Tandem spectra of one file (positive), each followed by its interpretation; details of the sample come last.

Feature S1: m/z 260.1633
> [260.1630, 0.694]
> [225.7719, 0.051]
> [202.1180, 0.072]
> [189.1028, 0.056]
> [189.0788, 0.133] [C11H11NO2+•]
> [188.0687, 0.175]
> [176.0624, 0.183]
> [175.0628, 1.000] [C10H9NO2+•]
> [175.0294, 0.045]
> [160.0864, 0.042]
> [147.0693, 0.214]
> [146.0579, 0.098]
> [133.0528, 0.044]
> [109.0760, 0.049]
Assignment: Ion C16H22NO2+, likely [M+H]+ of C16H21NO2; structure open. (p = 0.81). RT = 11.6 min.
Structure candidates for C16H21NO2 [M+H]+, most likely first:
  2-heptyl-3-hydroxy-4(1H)-Quinolone, CCCCCCCc1nc2ccccc2c(O)c1O 0.21
  other 0.79

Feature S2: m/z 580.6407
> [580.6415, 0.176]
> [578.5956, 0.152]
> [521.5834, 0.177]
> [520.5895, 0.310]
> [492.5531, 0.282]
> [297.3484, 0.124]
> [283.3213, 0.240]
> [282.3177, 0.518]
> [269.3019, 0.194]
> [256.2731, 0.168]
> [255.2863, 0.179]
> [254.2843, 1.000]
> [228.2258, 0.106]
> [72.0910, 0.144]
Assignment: Tentative composition C39H82NO+. A better scan would help confirm this. RT = 11.6 min

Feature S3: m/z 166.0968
> [164.0799, 0.052]
> [137.1065, 0.049]
> [136.0889, 0.087]
> [131.0580, 0.071]
> [126.8753, 0.076]
> [125.0871, 0.168]
> [124.0876, 1.000] [C6H10N3+ (loss of C2H2O)]
> [123.0932, 0.095]
> [123.0776, 0.080]
> [121.0805, 0.069]
> [110.0624, 0.060]
> [108.0634, 0.153]
> [107.0616, 0.153]
> [96.0678, 0.075]
Assignment: Ion C8H12N3O+, likely [M+H]+ of C8H11N3O; structure open. A better scan would help confirm this. (p = 0.85). RT = 11.8 min.
Structure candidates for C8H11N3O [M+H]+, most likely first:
  CC(=O)Nc1nc(N)ccc1C (in silico) 0.06
  CC(=O)Nc1cc(C)cc(N)n1 (in silico) 0.05
  CC(=O)Nc1ccc(C)c(N)n1 (in silico) 0.05
  other 0.84

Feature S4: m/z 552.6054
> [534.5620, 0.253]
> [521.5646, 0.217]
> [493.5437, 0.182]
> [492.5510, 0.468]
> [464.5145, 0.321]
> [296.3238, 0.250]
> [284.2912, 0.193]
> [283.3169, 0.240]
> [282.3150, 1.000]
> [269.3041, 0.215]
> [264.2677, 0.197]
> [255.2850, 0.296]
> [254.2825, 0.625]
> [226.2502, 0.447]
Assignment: Mass differences fit CH5N to 521.5646. Candidate ion formulas, none certain: C37H78NO+, score 0.30. RT = 11.7 min

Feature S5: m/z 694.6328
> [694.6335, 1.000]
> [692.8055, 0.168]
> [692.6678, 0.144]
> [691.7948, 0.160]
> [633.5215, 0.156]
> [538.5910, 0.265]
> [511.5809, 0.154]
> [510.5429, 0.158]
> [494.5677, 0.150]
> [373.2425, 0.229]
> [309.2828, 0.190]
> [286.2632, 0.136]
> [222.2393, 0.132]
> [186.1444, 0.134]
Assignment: Tentative composition C43H84NO5+. RT = 12.7 min

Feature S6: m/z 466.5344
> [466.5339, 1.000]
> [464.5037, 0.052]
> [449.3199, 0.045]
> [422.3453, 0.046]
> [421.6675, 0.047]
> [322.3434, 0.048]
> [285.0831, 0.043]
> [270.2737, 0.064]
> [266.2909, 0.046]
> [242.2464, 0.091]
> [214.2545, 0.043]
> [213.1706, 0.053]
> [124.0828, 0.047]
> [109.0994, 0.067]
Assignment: Tentative composition C32H68N+. RT = 12.4 min

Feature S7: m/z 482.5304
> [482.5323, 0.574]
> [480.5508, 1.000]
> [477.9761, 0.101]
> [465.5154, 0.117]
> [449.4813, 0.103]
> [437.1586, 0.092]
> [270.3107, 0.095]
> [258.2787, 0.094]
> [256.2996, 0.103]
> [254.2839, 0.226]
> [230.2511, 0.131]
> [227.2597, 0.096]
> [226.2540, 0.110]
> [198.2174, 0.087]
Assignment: Ion formula C32H68NO+; adduct and structure open. A better scan would help confirm this. Much of the strong signal is not assigned to this ion. RT = 13.0 min

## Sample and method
Study organism: Pseudomonas aeruginosa group
Instrument: maXis
Setting: pH 8
Health: cystic fibrosis
Material: sputum culture in artificial CF medium
Study: WinCF pH Experiments
